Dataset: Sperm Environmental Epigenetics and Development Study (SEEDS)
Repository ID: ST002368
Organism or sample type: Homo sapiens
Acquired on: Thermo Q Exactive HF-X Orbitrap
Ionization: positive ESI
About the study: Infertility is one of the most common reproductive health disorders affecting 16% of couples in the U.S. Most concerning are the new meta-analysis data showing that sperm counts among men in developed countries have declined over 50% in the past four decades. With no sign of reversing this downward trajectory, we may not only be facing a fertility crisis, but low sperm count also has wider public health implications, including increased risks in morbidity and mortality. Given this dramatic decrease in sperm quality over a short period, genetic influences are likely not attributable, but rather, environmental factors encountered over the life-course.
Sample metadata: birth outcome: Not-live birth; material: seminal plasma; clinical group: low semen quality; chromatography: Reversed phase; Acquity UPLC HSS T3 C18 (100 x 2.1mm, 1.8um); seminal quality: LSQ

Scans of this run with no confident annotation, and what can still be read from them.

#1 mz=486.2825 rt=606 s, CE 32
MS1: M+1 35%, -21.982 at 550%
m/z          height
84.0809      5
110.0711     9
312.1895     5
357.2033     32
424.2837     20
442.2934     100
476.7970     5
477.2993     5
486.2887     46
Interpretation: Likely formula C26H41NO6 ([M+Na]+, ion C26H41NNaO6+). Confidence 0.79.
Assigned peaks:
  486.2887: precursor
  442.2934: C25H41NNaO4+ (loss of CO2)
  424.2837: C25H39NNaO3+ (loss of CH2O3)
  357.2033: C20H30NaO4+
  84.0809: C5H10N+

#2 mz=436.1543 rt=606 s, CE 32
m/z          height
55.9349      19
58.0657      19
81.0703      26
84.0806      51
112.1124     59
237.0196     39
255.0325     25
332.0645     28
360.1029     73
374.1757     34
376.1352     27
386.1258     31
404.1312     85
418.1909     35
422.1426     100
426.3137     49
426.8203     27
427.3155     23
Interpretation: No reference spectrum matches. No formula scored well. Fragments with one fitting formula: 112.1124 C7H14N+, 84.0806 C5H10N+, 81.0703 C6H9+, 58.0657 C3H8N+. Often a marker: 84.0806 (lysine or pipecolate immonium); isomers are possible.

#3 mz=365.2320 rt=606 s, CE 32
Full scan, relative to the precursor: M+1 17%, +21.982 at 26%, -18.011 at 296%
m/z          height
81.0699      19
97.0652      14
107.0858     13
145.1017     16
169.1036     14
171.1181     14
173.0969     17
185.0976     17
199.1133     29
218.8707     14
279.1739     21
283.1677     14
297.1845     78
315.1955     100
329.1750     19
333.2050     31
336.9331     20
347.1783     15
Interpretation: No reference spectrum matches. No formula scored well. Neutral losses: CH4O to 333.2050. Fragments with one fitting formula: 145.1017 C11H13+, 107.0858 C8H11+, 97.0652 C6H9O+, 81.0699 C6H9+.

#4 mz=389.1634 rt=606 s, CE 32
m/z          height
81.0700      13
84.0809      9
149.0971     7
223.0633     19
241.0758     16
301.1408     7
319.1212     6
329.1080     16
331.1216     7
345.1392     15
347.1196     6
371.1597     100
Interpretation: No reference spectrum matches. No formula scored well. Fragments with one fitting formula: 84.0809 C5H10N+, 81.0700 C6H9+. The spectrum may be mixed.

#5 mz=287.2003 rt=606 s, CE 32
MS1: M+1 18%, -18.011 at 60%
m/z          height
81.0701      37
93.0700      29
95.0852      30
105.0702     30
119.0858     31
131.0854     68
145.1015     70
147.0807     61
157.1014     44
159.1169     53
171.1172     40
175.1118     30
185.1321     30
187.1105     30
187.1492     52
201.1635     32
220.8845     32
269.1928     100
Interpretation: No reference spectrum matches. No formula scored well. Fragments with one fitting formula: 171.1172 C13H15+, 159.1169 C12H15+, 157.1014 C12H13+, 145.1015 C11H13+, 131.0854 C10H11+, 119.0858 C9H11+, 105.0702 C8H9+, 95.0852 C7H11+, 93.0700 C7H9+, 81.0701 C6H9+.

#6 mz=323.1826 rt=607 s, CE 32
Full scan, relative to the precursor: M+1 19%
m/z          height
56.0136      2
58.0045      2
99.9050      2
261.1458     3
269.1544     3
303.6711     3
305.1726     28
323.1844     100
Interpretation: Best ion formula, uncertain: C16H28NaO5+. Confidence 0.66.
Assigned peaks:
  323.1844: precursor
  305.1726: C16H26NaO4+ (loss of H2O)
  261.1458: C14H22NaO3+ (loss of C2H6O2)
Candidates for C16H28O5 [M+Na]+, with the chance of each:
  Tetranor-PGF1alpha, CCCCCC(O)C=CC1C(O)CC(O)C1CCC(=O)O 0.38
  not listed 0.62

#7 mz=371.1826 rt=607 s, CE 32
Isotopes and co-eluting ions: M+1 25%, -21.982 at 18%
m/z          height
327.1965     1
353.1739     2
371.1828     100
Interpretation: Likely formula C20H28O5 ([M+Na]+, ion C20H28NaO5+). Confidence 0.75.
Assigned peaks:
  371.1828: precursor
  353.1739: C20H26NaO4+ (loss of H2O)

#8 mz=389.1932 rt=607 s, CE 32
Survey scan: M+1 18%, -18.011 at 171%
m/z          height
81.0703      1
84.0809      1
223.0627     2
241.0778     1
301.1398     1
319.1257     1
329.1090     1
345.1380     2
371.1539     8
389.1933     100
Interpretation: Best ion formula, uncertain: C20H30NaO6+. This scan alone may not settle the call.

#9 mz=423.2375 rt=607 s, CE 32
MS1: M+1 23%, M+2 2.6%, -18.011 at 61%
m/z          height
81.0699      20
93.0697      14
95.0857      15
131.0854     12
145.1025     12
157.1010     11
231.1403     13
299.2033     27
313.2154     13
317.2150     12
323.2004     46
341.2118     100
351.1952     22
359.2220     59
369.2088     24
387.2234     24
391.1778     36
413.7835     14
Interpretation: Likely formula C23H34O7 ([M+H]+, ion C23H35O7+). Confidence 0.77.
Assigned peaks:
  359.2220: C22H31O4+ (loss of CH2O2 + H2O)
  351.1952: C23H27O3+ (loss of H8O4)
  341.2118: C22H29O3+ (loss of CH6O4)
  323.2004: C22H27O2+
  313.2154: C21H29O2+
  157.1010: C12H13+
  131.0854: C10H11+
  95.0857: C7H11+
  93.0697: C7H9+
  81.0699: C6H9+

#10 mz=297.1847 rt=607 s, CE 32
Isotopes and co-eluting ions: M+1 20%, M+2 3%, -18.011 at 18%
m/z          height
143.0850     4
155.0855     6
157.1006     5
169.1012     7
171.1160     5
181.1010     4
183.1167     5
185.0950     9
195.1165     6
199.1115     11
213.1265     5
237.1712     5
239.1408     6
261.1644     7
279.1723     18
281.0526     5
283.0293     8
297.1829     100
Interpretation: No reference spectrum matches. No formula scored well. Neutral losses: 2 H2O to 261.1644. Fragments with one fitting formula: 169.1012 C13H13+, 155.0855 C12H11+.

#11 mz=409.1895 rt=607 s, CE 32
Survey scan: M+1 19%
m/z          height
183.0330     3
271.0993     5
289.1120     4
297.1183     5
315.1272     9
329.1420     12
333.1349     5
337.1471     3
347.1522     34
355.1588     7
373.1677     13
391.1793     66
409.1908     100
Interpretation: Likely metal adduct ion. Confidence 0.63.

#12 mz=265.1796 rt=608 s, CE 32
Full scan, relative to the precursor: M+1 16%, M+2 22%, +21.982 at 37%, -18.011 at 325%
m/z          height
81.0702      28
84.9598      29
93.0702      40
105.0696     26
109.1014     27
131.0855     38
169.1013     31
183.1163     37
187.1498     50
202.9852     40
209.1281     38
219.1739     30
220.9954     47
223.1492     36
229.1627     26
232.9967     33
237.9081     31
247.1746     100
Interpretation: Best ion formula, uncertain: C16H25O3+.

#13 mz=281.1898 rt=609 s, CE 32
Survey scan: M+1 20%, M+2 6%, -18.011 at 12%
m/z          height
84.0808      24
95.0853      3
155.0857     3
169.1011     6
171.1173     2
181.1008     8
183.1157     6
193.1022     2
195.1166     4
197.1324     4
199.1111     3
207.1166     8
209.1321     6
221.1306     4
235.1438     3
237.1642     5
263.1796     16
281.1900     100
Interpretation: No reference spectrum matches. No formula scored well. Neutral losses: H2O to 263.1796. Fragments with one fitting formula: 171.1173 C13H15+, 169.1011 C13H13+, 155.0857 C12H11+, 95.0853 C7H11+.

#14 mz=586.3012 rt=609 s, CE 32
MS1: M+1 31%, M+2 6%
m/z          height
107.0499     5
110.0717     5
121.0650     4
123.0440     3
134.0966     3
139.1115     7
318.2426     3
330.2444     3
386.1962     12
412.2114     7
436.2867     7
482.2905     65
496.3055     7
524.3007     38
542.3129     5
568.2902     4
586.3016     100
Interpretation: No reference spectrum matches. No formula scored well. Fragments with one fitting formula: 139.1115 C9H15O+, 134.0966 C9H12N+, 123.0440 C7H7O2+, 121.0650 C8H9O+, 110.0717 C5H8N3+.

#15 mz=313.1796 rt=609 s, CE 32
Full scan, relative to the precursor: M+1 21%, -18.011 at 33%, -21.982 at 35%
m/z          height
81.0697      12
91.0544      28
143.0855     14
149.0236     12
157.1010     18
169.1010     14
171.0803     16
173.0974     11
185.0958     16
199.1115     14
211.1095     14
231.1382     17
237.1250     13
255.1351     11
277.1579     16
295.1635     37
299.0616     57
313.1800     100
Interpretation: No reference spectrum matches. No formula scored well. Neutral losses: 2 H2O to 277.1579. Fragments with one fitting formula: 169.1010 C13H13+, 157.1010 C12H13+, 143.0855 C11H11+, 91.0544 C7H7+, 81.0697 C6H9+. Often a marker: 91.0544 (benzyl or tropylium); isomers are possible.

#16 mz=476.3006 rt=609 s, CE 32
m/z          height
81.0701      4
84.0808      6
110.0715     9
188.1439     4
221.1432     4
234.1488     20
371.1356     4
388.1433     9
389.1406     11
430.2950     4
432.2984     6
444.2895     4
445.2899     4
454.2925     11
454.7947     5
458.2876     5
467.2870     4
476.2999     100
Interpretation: Best ion formula, uncertain: C27H42NO6+. The spectrum may be mixed.

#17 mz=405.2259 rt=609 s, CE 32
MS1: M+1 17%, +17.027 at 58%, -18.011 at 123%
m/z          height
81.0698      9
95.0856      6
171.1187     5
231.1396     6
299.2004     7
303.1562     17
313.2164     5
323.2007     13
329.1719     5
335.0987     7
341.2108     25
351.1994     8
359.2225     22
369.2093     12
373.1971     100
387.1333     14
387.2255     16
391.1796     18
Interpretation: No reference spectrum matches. No formula scored well. Neutral losses: CH2O2 + H2O to 341.2108. Fragments with one fitting formula: 95.0856 C7H11+, 81.0698 C6H9+.

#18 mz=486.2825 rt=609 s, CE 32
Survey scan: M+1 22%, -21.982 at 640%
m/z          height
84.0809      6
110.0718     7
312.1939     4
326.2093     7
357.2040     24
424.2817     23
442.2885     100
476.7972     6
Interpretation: Likely formula C26H41NO6 ([M+Na]+, ion C26H41NNaO6+).

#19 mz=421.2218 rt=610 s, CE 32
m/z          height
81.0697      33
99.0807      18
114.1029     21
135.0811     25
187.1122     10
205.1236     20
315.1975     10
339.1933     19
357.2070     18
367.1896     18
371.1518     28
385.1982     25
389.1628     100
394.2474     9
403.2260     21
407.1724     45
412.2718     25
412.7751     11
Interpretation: Ion formula C23H33O7+; adduct and structure open. This scan alone may not settle the call. The spectrum may be mixed.

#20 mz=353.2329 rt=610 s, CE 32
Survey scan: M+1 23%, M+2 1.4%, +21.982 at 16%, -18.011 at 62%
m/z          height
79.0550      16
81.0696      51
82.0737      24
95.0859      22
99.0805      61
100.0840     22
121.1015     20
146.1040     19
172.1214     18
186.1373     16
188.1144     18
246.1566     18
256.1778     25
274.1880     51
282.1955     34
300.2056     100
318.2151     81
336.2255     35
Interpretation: Ion formula C20H33O5+; adduct and structure open. This scan alone may not settle the call. Some main peaks are unassigned, so the spectrum may be mixed.

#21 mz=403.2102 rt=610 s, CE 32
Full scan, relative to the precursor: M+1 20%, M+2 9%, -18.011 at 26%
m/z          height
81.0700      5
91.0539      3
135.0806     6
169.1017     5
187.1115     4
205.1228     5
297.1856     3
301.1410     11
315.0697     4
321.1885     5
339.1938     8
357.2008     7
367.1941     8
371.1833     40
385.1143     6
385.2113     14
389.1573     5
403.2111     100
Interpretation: Ion formula C23H31O6+; adduct and structure open. This scan alone may not settle the call.

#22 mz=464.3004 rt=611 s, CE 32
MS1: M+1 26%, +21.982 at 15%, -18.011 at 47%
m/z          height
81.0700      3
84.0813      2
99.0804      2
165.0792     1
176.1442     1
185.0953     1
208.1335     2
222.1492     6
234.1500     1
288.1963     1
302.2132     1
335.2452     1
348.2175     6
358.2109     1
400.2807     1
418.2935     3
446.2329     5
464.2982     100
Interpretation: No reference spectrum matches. No formula scored well. Fragments with one fitting formula: 99.0804 C6H11O+, 84.0813 C5H10N+, 81.0700 C6H9+. Often a marker: 84.0813 (lysine or pipecolate immonium); isomers are possible.

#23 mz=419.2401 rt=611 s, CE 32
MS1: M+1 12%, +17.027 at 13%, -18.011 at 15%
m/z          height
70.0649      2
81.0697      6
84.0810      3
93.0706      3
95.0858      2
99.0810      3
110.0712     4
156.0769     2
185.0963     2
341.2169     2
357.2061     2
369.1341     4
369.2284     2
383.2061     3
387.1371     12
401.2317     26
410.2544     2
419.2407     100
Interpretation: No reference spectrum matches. No formula scored well. Fragments with one fitting formula: 156.0769 C6H10N3O2+, 110.0712 C5H8N3+, 99.0810 C6H11O+, 95.0858 C7H11+, 84.0810 C5H10N+, 81.0697 C6H9+, 70.0649 C4H8N+.

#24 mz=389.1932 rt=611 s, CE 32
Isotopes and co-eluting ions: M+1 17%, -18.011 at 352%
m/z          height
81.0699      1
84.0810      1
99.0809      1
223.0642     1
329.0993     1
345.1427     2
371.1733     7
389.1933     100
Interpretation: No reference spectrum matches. No formula scored well. Fragments with one fitting formula: 99.0809 C6H11O+, 84.0810 C5H10N+, 81.0699 C6H9+. Often a marker: 84.0810 (lysine or pipecolate immonium); isomers are possible.

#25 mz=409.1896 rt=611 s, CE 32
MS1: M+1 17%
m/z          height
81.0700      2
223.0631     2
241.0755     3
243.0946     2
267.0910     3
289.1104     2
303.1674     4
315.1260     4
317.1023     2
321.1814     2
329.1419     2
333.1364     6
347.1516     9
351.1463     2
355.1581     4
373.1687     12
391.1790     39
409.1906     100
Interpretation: Likely metal adduct ion. Confidence 0.54.
